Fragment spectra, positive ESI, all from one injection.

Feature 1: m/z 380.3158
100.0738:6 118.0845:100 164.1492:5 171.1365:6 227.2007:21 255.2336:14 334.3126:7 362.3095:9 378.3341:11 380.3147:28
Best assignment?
The ion is C23H42NO3+. A better scan would help confirm this. Some main peaks are unassigned, so the spectrum may be mixed. RT 426 s.

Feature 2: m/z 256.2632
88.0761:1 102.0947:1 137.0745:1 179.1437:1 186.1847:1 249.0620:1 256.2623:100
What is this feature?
The ion is C16H34NO+. RT 423 s.

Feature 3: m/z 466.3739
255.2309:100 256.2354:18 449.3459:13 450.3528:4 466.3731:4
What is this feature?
Mass differences fit NH3 to 449.3459. [M+NH4]+ of C24H48O7; a weak lead is CCCCCCCCCCCCCC(=O)OCCOCCOCCOCCOCCO or something close to it. Likely class: Fatty Acyls. RT 419 s.
Ranked candidates for C24H48O7 [M+NH4]+: CCCCCCCCCCCCCC(=O)OCCOCCOCCOCCOCCO, p=0.67; other, p=0.33

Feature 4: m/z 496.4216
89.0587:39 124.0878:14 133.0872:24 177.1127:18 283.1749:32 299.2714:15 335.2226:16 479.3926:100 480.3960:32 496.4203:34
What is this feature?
Mass differences fit NH3 to 479.3926. Likely formula C26H54O7 ([M+NH4]+, ion C26H58NO7+). RT 438 s.
Ranked candidates for C26H54O7 [M+NH4]+: 3,6,9,12,15,18-Hexaoxadotriacontan-1-ol, CCCCCCCCCCCCCCOCCOCCOCCOCCOCCOCCO, p=0.38; other, p=0.62

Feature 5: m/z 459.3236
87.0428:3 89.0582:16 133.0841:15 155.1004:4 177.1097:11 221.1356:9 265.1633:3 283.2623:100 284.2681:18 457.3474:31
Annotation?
Tentative composition C27H43N2O4+. A better scan would help confirm this. RT 443 s.

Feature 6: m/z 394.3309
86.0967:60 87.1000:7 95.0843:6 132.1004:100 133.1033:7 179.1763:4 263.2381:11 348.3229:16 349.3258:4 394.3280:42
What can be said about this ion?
The ion is C24H44NO3+. A better scan would help confirm this. RT 436 s.

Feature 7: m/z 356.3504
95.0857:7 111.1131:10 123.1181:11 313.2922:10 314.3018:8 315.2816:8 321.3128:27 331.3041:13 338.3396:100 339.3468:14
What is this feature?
Mass differences fit H2O to 338.3396, H2O + NH3 to 321.3128. Tentative composition C22H46NO2+. RT 427 s.

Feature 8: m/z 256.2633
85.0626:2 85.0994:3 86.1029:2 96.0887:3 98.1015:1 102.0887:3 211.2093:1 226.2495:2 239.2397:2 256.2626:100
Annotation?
Tentative composition C16H34NO+. RT 422 s.

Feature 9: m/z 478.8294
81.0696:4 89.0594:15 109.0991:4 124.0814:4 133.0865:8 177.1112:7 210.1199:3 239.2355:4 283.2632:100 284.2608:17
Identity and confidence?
Small ions: 133.0865 C6H13O3+, 89.0594 C4H9O2+. RT 442 s.

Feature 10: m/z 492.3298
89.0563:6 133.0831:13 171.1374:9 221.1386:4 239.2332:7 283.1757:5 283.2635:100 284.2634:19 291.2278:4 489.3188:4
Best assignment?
Tentative composition C28H46NO6+. A better scan would help confirm this. RT 440 s.

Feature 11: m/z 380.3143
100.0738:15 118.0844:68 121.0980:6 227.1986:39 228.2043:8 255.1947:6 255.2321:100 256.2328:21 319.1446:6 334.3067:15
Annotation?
Mass differences fit CH2O2 to 334.3067. Tentative composition C23H42NO3+. RT 424 s.

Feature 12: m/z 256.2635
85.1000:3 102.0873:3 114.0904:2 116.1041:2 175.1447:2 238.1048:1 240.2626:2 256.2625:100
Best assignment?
Likely formula C16H33NO ([M+H]+, ion C16H34NO+). RT 425 s.

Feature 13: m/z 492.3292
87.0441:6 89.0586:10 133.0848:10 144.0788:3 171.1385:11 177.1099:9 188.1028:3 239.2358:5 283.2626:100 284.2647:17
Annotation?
Tentative composition C28H46NO6+. A better scan would help confirm this. RT 441 s.

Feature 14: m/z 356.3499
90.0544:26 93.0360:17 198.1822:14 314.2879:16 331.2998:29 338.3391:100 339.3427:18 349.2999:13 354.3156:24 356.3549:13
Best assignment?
Mass differences fit H2O to 338.3391. The ion is C22H46NO2+. A better scan would help confirm this. RT 426 s.

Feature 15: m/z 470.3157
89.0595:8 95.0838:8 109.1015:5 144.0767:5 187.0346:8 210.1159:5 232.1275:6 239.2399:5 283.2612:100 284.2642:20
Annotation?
Small ions: 109.1015 C8H13+, 89.0595 C4H9O2+. RT 442 s.

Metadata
Organism or sample type: Homo sapiens
Instrument: maXis
Study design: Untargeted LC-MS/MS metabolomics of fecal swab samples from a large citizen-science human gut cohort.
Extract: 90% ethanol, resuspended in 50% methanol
Material: feces
Clinical group: healthy
Data set: AmericanGut3K dataset
